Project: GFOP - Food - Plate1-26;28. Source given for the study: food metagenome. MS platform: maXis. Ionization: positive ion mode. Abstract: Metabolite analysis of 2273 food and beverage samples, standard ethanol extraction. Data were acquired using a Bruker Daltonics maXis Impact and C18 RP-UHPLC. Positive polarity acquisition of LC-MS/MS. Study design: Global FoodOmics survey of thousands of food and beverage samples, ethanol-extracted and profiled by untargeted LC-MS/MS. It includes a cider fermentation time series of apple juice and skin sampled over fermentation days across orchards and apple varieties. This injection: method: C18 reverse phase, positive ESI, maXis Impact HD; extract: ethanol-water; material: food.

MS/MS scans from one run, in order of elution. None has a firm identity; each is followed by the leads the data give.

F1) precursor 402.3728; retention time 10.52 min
peak_list = [(132.080,14,"C9H10N+"),(133.080,5),(150.091,95,"C9H12NO+"),(151.095,9),(402.373,100,"C27H48NO+ precursor")]
-> Ion C27H48NO+, likely [M+H]+ of C27H47NO; structure open. Confidence 0.78.
Chance of each structure for C27H47NO [M+H]+: 0.18 N-octadecyl-3-phenylpropanamide, CCCCCCCCCCCCCCCCCCNC(=O)CCc1ccccc1; 0.11 CCCCCCCCCCCCCCCCCCNC(=O)c1ccc(CC)cc1 (in silico); 0.71 not listed

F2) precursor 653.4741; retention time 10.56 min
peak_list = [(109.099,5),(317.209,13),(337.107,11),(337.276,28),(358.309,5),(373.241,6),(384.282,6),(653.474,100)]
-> Tentative composition C41H65O6+. A better scan would help confirm this.

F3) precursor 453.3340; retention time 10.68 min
peak_list = [(187.037,100,"C9H8NaO3+"),(188.041,10),(432.418,5),(433.422,5),(453.338,17,"C28H46NaO3+ precursor")]
-> Tentative composition C28H46NaO3+. Confidence 0.58.
Chance of each structure for C28H46O3 [M+Na]+: 0.11 Cc1c(O)cc2c(c1C=O)OC(C)(CCCC(C)CCCC(C)CCCC(C)C)CC2; 0.10 Cc1cc(O)c(C=O)c2c1OC(C)(CCCC(C)CCCC(C)CCCC(C)C)CC2; 0.06 CC(=O)c1c(O)ccc2c1OC(C)(CCCC(C)CCCC(C)CCCC(C)C)CC2; 0.04 CC(=O)c1cc2c(cc1O)OC(C)(CCCC(C)CCCC(C)CCCC(C)C)CC2; 0.69 not listed

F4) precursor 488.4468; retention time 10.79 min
peak_list = [(121.065,100,"C8H9O+"),(122.068,9),(138.091,25,"C8H12NO+"),(139.092,4),(488.444,32,"C32H58NO2+ precursor")]
-> [M+H]+ of C32H57NO2; a weak lead is N-Tetracosanoyltyramine, CCCCCCCCCCCCCCCCCCCCCCCC(=O)NCCc1ccc(O)cc1 or something close to it. Likely class: Phenols. Confidence 0.68.
Chance of each structure for C32H57NO2 [M+H]+: 0.68 N-Tetracosanoyltyramine, CCCCCCCCCCCCCCCCCCCCCCCC(=O)NCCc1ccc(O)cc1; 0.32 not listed

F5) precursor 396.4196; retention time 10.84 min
peak_list = [(88.076,1,"C4H10NO+"),(102.092,1,"C5H12NO+"),(144.140,1),(172.168,13,"C10H22NO+"),(173.171,1),(200.202,4),(228.231,3,"C14H30NO+ loss of C12H24"),(229.231,1),(256.263,2,"C16H34NO+ loss of C10H20"),(257.274,1),(284.295,3,"C18H38NO+ loss of C8H16"),(285.304,1),(396.420,100,"C26H54NO+ precursor")]
-> [M+H]+ of C26H53NO; a weak lead is N-octyloctadecanamide, CCCCCCCCCCCCCCCCCC(=O)NCCCCCCCC or something close to it. Likely class: Fatty Acyls. Confidence 0.52.
Chance of each structure for C26H53NO [M+H]+: 0.13 N-octyloctadecanamide, CCCCCCCCCCCCCCCCCC(=O)NCCCCCCCC; 0.12 N-hexadecyldecanamide, CCCCCCCCCCCCCCCCNC(=O)CCCCCCCCC; 0.07 16-methyl-N-octylheptadecanamide, CCCCCCCCNC(=O)CCCCCCCCCCCCCCC(C)C; 0.04 N,N-dioctyldecanamide, CCCCCCCCCC(=O)N(CCCCCCCC)CCCCCCCC; 0.64 not listed

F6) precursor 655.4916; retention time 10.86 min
peak_list = [(124.088,4),(317.206,6,"C18H30NaO3+"),(319.228,4),(320.225,4),(375.252,7,"C23H35O4+"),(655.491,100,"C39H68NaO6+ precursor")]
-> Tentative composition C39H68NaO6+.

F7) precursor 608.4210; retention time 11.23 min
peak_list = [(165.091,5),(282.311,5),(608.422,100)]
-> Tentative composition C36H60NNaO3P+. Another ion of the same compound would help confirm this.

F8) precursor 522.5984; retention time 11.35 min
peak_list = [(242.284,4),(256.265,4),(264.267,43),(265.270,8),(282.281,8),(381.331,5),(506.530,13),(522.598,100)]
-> Composition C36H76N+; not identified further. A better scan would help confirm this.

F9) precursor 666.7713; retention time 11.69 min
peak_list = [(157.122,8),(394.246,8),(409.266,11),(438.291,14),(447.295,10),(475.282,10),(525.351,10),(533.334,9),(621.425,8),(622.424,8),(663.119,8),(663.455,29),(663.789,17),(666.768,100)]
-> Likely inorganic or metal-containing ion. A better scan would help confirm this. Confidence 0.78.

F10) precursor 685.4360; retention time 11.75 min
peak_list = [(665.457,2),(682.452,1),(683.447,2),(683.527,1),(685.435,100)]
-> Composition C42H63NaO4P+; not identified further. Another ion of the same compound would help confirm this.

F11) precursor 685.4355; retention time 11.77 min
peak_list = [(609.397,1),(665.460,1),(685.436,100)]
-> Tentative composition C42H63NaO4P+. Another ion of the same compound would help confirm this.

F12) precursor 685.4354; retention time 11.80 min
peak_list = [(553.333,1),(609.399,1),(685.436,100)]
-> Tentative composition C42H63NaO4P+. Another ion of the same compound would help confirm this.

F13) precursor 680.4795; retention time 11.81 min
peak_list = [(439.203,15,"C26H32O4P+"),(495.266,83,"C30H40O4P+ loss of C12H27N"),(496.269,28),(497.271,5),(551.329,100,"C34H48O4P+ loss of C8H19N"),(552.332,37),(553.334,7),(607.391,90,"C38H56O4P+ loss of C4H11N"),(608.394,41),(609.397,8),(663.454,73,"C42H64O4P+ loss of NH3"),(664.458,37,"C42H65O4P+•"),(665.464,8)]
-> [M+NH4]+ of C42H63O4P, probably Tris(2,4-di-tert-butylphenyl)phosphate, CC(C)(C)c1ccc(OP(=O)(Oc2ccc(C(C)(C)C)cc2C(C)(C)C)Oc2ccc(C(C)(C)C)cc2C(C)(C)C)c(C(C)(C)C)c1. Likely class: Organic phosphoric acids and derivatives. Confidence 0.80.
Chance of each structure for C42H63O4P [M+NH4]+: 0.80 Tris(2,4-di-tert-butylphenyl)phosphate, CC(C)(C)c1ccc(OP(=O)(Oc2ccc(C(C)(C)C)cc2C(C)(C)C)Oc2ccc(C(C)(C)C)cc2C(C)(C)C)c(C(C)(C)C)c1; 0.20 not listed

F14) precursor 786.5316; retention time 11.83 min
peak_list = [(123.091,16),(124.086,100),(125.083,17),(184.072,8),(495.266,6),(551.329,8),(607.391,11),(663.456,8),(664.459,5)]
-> Small ions: 124.086 C6H10N3+, 123.091 C7H11N2+. No formula scored well. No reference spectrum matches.

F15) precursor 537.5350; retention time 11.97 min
peak_list = [(281.295,14,"C18H37N2+"),(282.279,100,"C18H36NO+"),(283.282,18),(299.304,21,"C18H39N2O+")]
-> [M+H]+ of C34H68N2O2; a weak lead is N-[2-(hexadecanoylamino)ethyl]hexadecanamide, CCCCCCCCCCCCCCCC(=O)NCCNC(=O)CCCCCCCCCCCCCCC or something close to it. Likely class: Fatty Acyls. Confidence 0.68.
Chance of each structure for C34H68N2O2 [M+H]+: 0.68 N-[2-(hexadecanoylamino)ethyl]hexadecanamide, CCCCCCCCCCCCCCCC(=O)NCCNC(=O)CCCCCCCCCCCCCCC; 0.32 not listed
